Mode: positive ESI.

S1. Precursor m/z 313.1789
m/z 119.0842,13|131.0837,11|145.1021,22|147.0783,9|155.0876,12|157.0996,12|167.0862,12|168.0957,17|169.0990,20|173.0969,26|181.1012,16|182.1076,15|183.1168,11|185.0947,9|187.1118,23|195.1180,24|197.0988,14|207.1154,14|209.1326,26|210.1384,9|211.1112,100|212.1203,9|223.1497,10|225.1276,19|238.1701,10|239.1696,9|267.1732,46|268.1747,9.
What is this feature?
Ion C20H25O3+, likely [M+H]+ of C20H24O3; structure open. It comes off at 2.3 min.
Chance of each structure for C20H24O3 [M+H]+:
  CCc1c(C)ccc2c1C(=O)CC1C3(C)CCCC21COC3=O, p=0.26
  C=C(C)c1ccc2c(c1)C(=O)CC1C(C)(C(=O)O)CCCC21C (in silico), p=0.08
  CCc1c(C)ccc2c1C(=O)CC1C3(C)CCCC21OCC3=O, p=0.04
  something else, p=0.62
Fragment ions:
  267.1732: C19H23O+ (CH2O2 lost)
  238.1701: C18H22+•
  225.1276: C16H17O+ (C4H8O2 lost)
  211.1112: C15H15O+
  209.1326: C16H17+
  207.1154: C16H15+
  187.1118: C13H15O+
  185.0947: C13H13O+
  183.1168: C14H15+
  182.1076: C14H14+•
  181.1012: C14H13+
  167.0862: C13H11+

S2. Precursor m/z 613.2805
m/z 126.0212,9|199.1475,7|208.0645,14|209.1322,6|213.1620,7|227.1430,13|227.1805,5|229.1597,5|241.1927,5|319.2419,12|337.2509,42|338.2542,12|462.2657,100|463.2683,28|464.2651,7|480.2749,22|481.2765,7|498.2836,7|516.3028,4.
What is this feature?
[M+NH4]+ of C26H45NO10S2; a weak lead is 3-Sulfocholyltaurine, CC(CCC(=O)NCCS(=O)(=O)O)C1CCC2C3C(O)CC4CC(OS(=O)(=O)O)CCC4(C)C3CC(O)C12C or something close to it. It comes off at 2.1 min.
Chance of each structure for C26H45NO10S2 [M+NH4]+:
  3-Sulfocholyltaurine, CC(CCC(=O)NCCS(=O)(=O)O)C1CCC2C3C(O)CC4CC(OS(=O)(=O)O)CCC4(C)C3CC(O)C12C, p=0.28
  CC(CCC(=O)NCCS(=O)(=O)O)C1CCC2C3C(OS(=O)(=O)O)CC4CC(O)CCC4(C)C3CC(O)C12C, p=0.14
  CC(CCC(=O)NCCS(=O)(=O)O)C1CCC2C3C(O)CC4CC(O)CCC4(C)C3CC(OS(=O)(=O)O)C12C (in silico), p=0.03
  something else, p=0.55
Fragment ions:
  227.1430: C16H19O+
  208.0645: C7H14NO4S+
  199.1475: C15H19+
  126.0212: C2H8NO3S+

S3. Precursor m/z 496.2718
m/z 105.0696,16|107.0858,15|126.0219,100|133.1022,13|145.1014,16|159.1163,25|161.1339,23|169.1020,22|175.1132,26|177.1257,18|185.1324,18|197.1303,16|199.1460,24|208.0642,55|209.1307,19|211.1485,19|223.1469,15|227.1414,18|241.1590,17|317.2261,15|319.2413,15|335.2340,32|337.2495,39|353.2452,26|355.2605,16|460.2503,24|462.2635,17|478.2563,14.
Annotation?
Ion C26H42NO6S+, likely [M+H-H2O]+ of C26H43NO7S; structure open. It comes off at 2.2 min.
Chance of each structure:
  CC(CCC(=O)NCCS(=O)(=O)O)C1CCC2C3=CCC4CC(O)CCC4(C)C3=CC(O)C21C as [M+H]+ (in silico), p=0.10
  CC(CCC(=O)NCCS(=O)(=O)O)C1CCC2C3C(O)CC4CC(=O)CCC4(C)C3CC(O)C12C as [M+H-H2O]+, p=0.09
  something else, p=0.81
Fragment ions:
  460.2503: C26H38NO4S+ (2 H2O lost)
  355.2605: C24H35O2+
  353.2452: C24H33O2+
  319.2413: C24H31+
  317.2261: C24H29+
  241.1590: C17H21O+
  227.1414: C16H19O+
  223.1469: C17H19+
  211.1485: C16H19+
  208.0642: C7H14NO4S+
  185.1324: C14H17+
  159.1163: C12H15+
  145.1014: C11H13+
  126.0219: C2H8NO3S+
  107.0858: C8H11+
  105.0696: C8H9+

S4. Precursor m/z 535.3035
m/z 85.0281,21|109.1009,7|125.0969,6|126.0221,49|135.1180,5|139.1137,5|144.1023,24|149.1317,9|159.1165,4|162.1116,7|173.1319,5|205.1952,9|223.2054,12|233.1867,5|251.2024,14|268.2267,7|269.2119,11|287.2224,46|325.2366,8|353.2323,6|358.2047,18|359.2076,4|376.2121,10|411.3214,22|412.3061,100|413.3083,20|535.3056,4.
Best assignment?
Ion C25H47N2O8S+, likely [M+H]+ of C25H46N2O8S; structure open. A better scan would help confirm this. It comes off at 2.3 min.
Chance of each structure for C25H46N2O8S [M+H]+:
  C[N+](C)(C)CC(CC(=O)[O-])OC(=O)CCCCCCCC=CCCCCCC(=O)NCCS(=O)(=O)O (in silico), p=0.16
  something else, p=0.84
Fragment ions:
  535.3056: C25H47N2O8S+ (precursor)
  412.3061: C23H42NO5+
  411.3214: C23H43N2O4+
  358.2047: C18H32NO4S+
  353.2323: C20H33O5+
  325.2366: C19H33O4+
  287.2224: C16H31O4+
  269.2119: C16H29O3+
  268.2267: C16H30NO2+
  233.1867: C11H25N2O3+
  223.2054: C15H27O+
  205.1952: C15H25+
  173.1319: C13H17+
  162.1116: C7H16NO3+
  159.1165: C12H15+
  149.1317: C11H17+
  144.1023: C7H14NO2+
  126.0221: C2H8NO3S+
  125.0969: C8H13O+
  109.1009: C8H13+
  85.0281: C4H5O2+

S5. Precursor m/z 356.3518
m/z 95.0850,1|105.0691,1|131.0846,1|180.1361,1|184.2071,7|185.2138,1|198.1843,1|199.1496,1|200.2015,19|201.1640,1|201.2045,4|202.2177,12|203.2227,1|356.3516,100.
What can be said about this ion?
Composition C22H46NO2+; not identified further. A better scan would help confirm this. It comes off at 2.4 min.

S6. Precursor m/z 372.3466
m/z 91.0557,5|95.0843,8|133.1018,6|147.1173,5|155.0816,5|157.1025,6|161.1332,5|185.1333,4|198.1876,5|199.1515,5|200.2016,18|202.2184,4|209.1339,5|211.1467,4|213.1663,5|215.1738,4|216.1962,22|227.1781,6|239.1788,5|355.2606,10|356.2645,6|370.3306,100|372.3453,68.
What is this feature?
Best ion formula, uncertain: C22H46NO3+. It comes off at 2.3 min.

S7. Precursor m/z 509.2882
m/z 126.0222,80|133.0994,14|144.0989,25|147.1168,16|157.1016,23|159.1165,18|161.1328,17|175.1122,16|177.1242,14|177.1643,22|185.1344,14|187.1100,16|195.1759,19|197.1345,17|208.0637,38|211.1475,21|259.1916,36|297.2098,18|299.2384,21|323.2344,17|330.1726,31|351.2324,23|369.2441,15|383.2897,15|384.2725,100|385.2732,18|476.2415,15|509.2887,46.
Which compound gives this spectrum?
Ion C23H45N2O8S+, likely [M+H]+ of C23H44N2O8S; structure open. It comes off at 2.2 min.
Chance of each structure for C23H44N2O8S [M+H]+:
  C[N+](C)(C)CC(CC(=O)[O-])OC(=O)CCCCCCCCCCCCC(=O)NCCS(=O)(=O)O (in silico), p=0.19
  something else, p=0.81
Fragment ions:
  509.2887: C23H45N2O8S+ (precursor)
  476.2415: C23H40O8S+•
  384.2725: C21H38NO5+
  383.2897: C21H39N2O4+
  369.2441: C21H37O3S+
  351.2324: C16H35N2O4S+
  330.1726: C16H28NO4S+
  323.2344: C15H35N2O3S+
  299.2384: C18H35OS+
  297.2098: C20H27NO+•
  259.1916: C17H25NO+•
  211.1475: C16H19+
  208.0637: C7H14NO4S+
  197.1345: C12H21S+
  177.1643: C13H21+
  175.1122: C12H15O+
  161.1328: C12H17+
  159.1165: C12H15+
  157.1016: C12H13+
  147.1168: C11H15+
  126.0222: C2H8NO3S+

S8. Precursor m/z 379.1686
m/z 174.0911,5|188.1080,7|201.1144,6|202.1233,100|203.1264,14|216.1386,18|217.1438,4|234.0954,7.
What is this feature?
Ion C19H27N2O4S+, likely [M+H]+ of C19H26N2O4S; structure open. A better scan would help confirm this. It comes off at 2.3 min.
Fragment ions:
  234.0954: C13H16NOS+
  216.1386: C14H18NO+
  202.1233: C13H16NO+
  174.0911: C11H12NO+

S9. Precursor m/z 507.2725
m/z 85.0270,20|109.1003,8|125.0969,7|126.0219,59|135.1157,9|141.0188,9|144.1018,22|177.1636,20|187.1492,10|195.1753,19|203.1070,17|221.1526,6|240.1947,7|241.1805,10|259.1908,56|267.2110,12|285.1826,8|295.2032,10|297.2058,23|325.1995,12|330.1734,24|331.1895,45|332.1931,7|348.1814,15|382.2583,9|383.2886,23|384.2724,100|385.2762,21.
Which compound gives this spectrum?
Ion C23H43N2O8S+, likely [M+H]+ of C23H42N2O8S; structure open. A better scan would help confirm this. It comes off at 2.2 min.
Fragment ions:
  384.2724: C21H38NO5+
  383.2886: C21H39N2O4+
  382.2583: C21H36NO5+
  348.1814: C16H30NO5S+
  331.1895: C20H27O4+
  330.1734: C16H28NO4S+
  297.2058: C17H29O4+
  295.2032: C13H31N2O3S+
  267.2110: C20H27+
  259.1908: C14H27O4+
  241.1805: C14H25O3+
  240.1947: C14H26NO2+
  221.1526: C14H21O2+
  203.1070: C13H15O2+
  177.1636: C13H21+
  144.1018: C7H14NO2+
  141.0188: C6H5O4+
  135.1157: C10H15+
  126.0219: C2H8NO3S+
  125.0969: C8H13O+
  109.1003: C8H13+

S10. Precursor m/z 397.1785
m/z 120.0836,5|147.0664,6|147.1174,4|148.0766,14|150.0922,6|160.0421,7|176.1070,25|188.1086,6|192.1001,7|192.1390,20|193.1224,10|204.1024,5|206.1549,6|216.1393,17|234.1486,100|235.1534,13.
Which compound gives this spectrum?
Ion C19H29N2O5S+, likely [M+H]+ of C19H28N2O5S; structure open. It comes off at 2.0 min.
Fragment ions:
  234.1486: C14H20NO2+
  204.1024: C12H14NO2+
  193.1224: C12H17O2+
  192.1390: C12H18NO+
  176.1070: C11H14NO+
  160.0421: C6H10NO2S+
  147.1174: C11H15+
  120.0836: C5H14NS+

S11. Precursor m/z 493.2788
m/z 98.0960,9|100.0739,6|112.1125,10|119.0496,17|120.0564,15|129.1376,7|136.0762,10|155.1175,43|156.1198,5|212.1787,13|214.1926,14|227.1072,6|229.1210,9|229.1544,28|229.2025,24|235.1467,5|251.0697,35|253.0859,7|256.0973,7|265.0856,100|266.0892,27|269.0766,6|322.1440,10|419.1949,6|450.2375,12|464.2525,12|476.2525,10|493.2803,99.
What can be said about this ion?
[M+H]+ of C28H36N4O4; a weak lead is O=C1C2c3cc(ccc3OC2c2ccc(O)cc2)C2CC(O)=NCCCN1CCCCNCCCN2 or something close to it. It comes off at 2.0 min.
Chance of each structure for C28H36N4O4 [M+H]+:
  O=C1C2c3cc(ccc3OC2c2ccc(O)cc2)C2CC(O)=NCCCN1CCCCNCCCN2, p=0.35
  O=C1CC2NCCCNCCCCN(CCCN1)C(=O)C=Cc1ccc(O)c(c1)Oc1ccc2cc1, p=0.12
  O=C1CC2NCCCNCCCCN(CCCN1)C(=O)C1c3c(cccc32)OC1c1ccc(O)cc1, p=0.11
  O=C1CC2NCCCCNCCCN(CCCN1)C(=O)C1c3cc2ccc3OC1c1ccc(O)cc1, p=0.06
  something else, p=0.36
Fragment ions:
  493.2803: C28H37N4O4+ (precursor)
  476.2525: C28H34N3O4+ (NH3 lost)
  464.2525: C27H34N3O4+ (CH3N lost)
  450.2375: C26H32N3O4+ (C2H5N lost)
  419.1949: C25H27N2O4+ (C3H10N2 lost)
  322.1440: C20H20NO3+
  265.0856: C17H13O3+
  256.0973: C15H14NO3+
  253.0859: C16H13O3+
  251.0697: C16H11O3+
  235.1467: C18H19+
  229.2025: C11H25N4O+
  229.1544: C11H21N2O3+
  229.1210: C15H17O2+
  227.1072: C15H15O2+
  155.1175: C8H15N2O+
  136.0762: C8H10NO+
  129.1376: C7H17N2+
  119.0496: C8H7O+
  112.1125: C7H14N+
  98.0960: C6H12N+

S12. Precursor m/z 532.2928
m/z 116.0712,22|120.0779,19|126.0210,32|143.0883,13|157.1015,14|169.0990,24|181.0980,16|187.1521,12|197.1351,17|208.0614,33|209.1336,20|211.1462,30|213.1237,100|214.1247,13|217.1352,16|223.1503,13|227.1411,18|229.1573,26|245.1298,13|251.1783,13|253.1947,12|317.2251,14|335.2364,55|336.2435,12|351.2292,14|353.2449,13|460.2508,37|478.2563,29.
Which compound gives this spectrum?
Ion C26H46NO8S+, likely [M+H]+ of C26H45NO8S; structure open. It comes off at 2.1 min.
Chance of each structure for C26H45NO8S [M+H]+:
  CC(CCC(=O)NCCS(=O)(=O)O)C1CCC2(O)C3C(O)CC4CC(O)CC(O)C4(C)C3CCC12C, p=0.08
  CC(CCC(=O)NCCS(=O)(=O)O)C1CCC2C3C(O)CC4C(O)C(O)CCC4(C)C3CC(O)C12C, p=0.04
  something else, p=0.88
Fragment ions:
  460.2508: C26H38NO4S+ (H8O4 lost)
  353.2449: C24H33O2+
  351.2292: C24H31O2+
  336.2435: C24H32O+•
  335.2364: C24H31O+
  317.2251: C24H29+
  253.1947: C19H25+
  251.1783: C19H23+
  229.1573: C16H21O+
  223.1503: C14H23S+
  197.1351: C12H21S+
  187.1521: C11H23S+
  157.1015: C12H13+
  143.0883: C8H15S+
  126.0210: C2H8NO3S+
  116.0712: C5H10NO2+

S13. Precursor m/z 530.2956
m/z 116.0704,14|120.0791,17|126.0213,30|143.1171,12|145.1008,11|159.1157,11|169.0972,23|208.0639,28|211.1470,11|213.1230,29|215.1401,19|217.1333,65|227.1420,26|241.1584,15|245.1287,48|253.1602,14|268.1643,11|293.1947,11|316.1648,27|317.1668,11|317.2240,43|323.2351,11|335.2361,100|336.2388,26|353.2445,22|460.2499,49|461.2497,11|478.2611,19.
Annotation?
[M+H]+ of C27H39N5O6; a weak lead is CC(NC(=O)C(N)C(C)C)C(=O)N1CCCC1C(=O)NC(Cc1ccccc1)C(=O)N1CCCC1C(=O)O or something close to it. Likely class: Polypeptides. It comes off at 2.0 min.
Chance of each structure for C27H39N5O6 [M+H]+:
  CC(NC(=O)C(N)C(C)C)C(=O)N1CCCC1C(=O)NC(Cc1ccccc1)C(=O)N1CCCC1C(=O)O, p=0.54
  something else, p=0.46
Fragment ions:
  461.2497: C24H35N3O6+•
  353.2445: C19H33N2O4+
  335.2361: C24H31O+
  317.2240: C24H29+
  316.1648: C17H22N3O3+
  293.1947: C14H29O6+
  268.1643: C13H22N3O3+
  245.1287: C14H17N2O2+
  241.1584: C17H21O+
  227.1420: C16H19O+
  217.1333: C13H17N2O+
  213.1230: C10H17N2O3+
  211.1470: C16H19+
  208.0639: C13H8N2O+•
  169.0972: C8H13N2O2+
  159.1157: C12H15+
  145.1008: C11H13+
  143.1171: C7H15N2O+
  116.0704: C5H10NO2+

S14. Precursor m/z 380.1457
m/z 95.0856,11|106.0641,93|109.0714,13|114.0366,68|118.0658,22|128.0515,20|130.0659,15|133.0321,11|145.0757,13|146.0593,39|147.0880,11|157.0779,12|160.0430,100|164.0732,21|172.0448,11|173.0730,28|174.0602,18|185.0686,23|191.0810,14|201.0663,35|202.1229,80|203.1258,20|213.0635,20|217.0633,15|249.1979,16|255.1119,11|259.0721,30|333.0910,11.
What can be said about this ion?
Small ions: 145.0757 C9H9N2+, 118.0658 C8H8N+, 106.0641 C7H8N+, 95.0856 C7H11+. It comes off at 2.3 min.

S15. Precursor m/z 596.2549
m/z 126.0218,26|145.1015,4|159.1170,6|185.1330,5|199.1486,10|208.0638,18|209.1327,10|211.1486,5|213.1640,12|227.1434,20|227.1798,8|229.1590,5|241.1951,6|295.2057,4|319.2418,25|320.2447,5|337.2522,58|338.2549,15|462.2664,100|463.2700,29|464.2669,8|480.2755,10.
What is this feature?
[M+H]+ of C26H45NO10S2; a weak lead is 3-Sulfocholyltaurine, CC(CCC(=O)NCCS(=O)(=O)O)C1CCC2C3C(O)CC4CC(OS(=O)(=O)O)CCC4(C)C3CC(O)C12C or something close to it. Likely class: Steroids and steroid derivatives. It comes off at 2.1 min.
Chance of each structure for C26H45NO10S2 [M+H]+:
  3-Sulfocholyltaurine, CC(CCC(=O)NCCS(=O)(=O)O)C1CCC2C3C(O)CC4CC(OS(=O)(=O)O)CCC4(C)C3CC(O)C12C, p=0.40
  CC(CCC(=O)NCCS(=O)(=O)O)C1CCC2C3C(OS(=O)(=O)O)CC4CC(O)CCC4(C)C3CC(O)C12C, p=0.13
  CC(CCC(=O)NCCS(=O)(=O)O)C1CCC2C3C(OS(=O)(=O)O)C(O)C4CC(O)CCC4(C)C3CCC12C, p=0.06
  something else, p=0.41
Fragment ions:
  464.2669: C22H42NO7S+
  462.2664: C22H40NO9+
  337.2522: C24H33O+
  319.2418: C24H31+
  295.2057: C21H27O+
  241.1951: C18H25+
  229.1590: C16H21O+
  227.1798: C17H23+
  227.1434: C16H19O+
  213.1640: C16H21+
  211.1486: C16H19+
  209.1327: C16H17+
  208.0638: C7H14NO4S+
  199.1486: C15H19+
  185.1330: C14H17+
  159.1170: C12H15+
  145.1015: C11H13+
  126.0218: C2H8NO3S+

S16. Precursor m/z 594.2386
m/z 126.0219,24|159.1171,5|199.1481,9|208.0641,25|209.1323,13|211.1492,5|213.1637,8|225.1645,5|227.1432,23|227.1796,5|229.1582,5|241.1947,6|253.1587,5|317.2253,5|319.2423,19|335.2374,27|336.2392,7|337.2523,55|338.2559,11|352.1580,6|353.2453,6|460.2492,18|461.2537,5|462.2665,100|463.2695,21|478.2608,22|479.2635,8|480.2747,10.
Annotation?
Best ion formula, uncertain: C26H44NO10S2+. Likely class: Steroids and steroid derivatives. It comes off at 2.0 min.
Chance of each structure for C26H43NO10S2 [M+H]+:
  CC(CCC(=O)NCCS(=O)(=O)O)C1CCC2C3C(O)C=C4CC(OS(=O)(=O)O)CCC4(C)C3CC(O)C12C, p=0.30
  something else, p=0.70
Fragment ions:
  462.2665: C22H40NO9+
  460.2492: C23H40O7S+•
  353.2453: C24H33O2+
  337.2523: C24H33O+
  335.2374: C24H31O+
  319.2423: C24H31+
  317.2253: C24H29+
  253.1587: C18H21O+
  241.1947: C18H25+
  229.1582: C16H21O+
  227.1796: C17H23+
  227.1432: C16H19O+
  225.1645: C17H21+
  213.1637: C16H21+
  209.1323: C16H17+
  208.0641: C7H14NO4S+
  199.1481: C15H19+
  159.1171: C12H15+
  126.0219: C2H8NO3S+

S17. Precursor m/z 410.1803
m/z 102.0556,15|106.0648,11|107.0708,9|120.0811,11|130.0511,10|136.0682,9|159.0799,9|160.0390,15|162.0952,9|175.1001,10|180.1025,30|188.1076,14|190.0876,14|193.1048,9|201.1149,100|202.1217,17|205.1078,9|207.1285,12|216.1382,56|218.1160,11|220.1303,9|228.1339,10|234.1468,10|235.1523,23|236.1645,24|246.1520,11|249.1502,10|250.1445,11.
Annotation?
Best ion formula, uncertain: C20H28NO8+. A better scan would help confirm this. It comes off at 2.0 min.
Fragment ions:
  250.1445: C14H20NO3+
  236.1645: C14H22NO2+
  235.1523: C11H23O5+
  218.1160: C13H16NO2+
  216.1382: C14H18NO+
  205.1078: C9H17O5+
  202.1217: C13H16NO+
  201.1149: C13H15NO+•
  188.1076: C12H14NO+
  180.1025: C10H14NO2+
  160.0390: C9H6NO2+
  159.0799: C11H11O+
  120.0811: C8H10N+
  107.0708: C4H11O3+
  106.0648: C7H8N+
  102.0556: C4H8NO2+

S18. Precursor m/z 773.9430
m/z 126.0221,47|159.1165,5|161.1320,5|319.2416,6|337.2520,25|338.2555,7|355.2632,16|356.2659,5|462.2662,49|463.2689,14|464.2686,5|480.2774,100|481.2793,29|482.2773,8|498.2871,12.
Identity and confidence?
Small ions: 161.1320 C12H17+, 159.1165 C12H15+. It comes off at 2.2 min.

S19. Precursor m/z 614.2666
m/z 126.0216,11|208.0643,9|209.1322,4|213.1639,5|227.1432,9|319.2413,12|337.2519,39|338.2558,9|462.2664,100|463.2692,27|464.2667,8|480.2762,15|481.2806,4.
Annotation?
Best ion formula, uncertain: C26H48NO11S2+. Another ion of the same compound would help confirm this. It comes off at 2.1 min.
Fragment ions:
  464.2667: C22H42NO7S+
  462.2664: C22H40NO9+
  337.2519: C24H33O+
  319.2413: C24H31+
  227.1432: C16H19O+
  213.1639: C16H21+
  209.1322: C16H17+
  208.0643: C7H14NO4S+
  126.0216: C2H8NO3S+

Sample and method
Organism: Mus musculus
Acquired on: impact
Sample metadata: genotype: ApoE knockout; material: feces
Study: ApoE-Knockout Mice Hypoxia Antibiotics
Keywords: Fecal, Mouse, Hypoxia
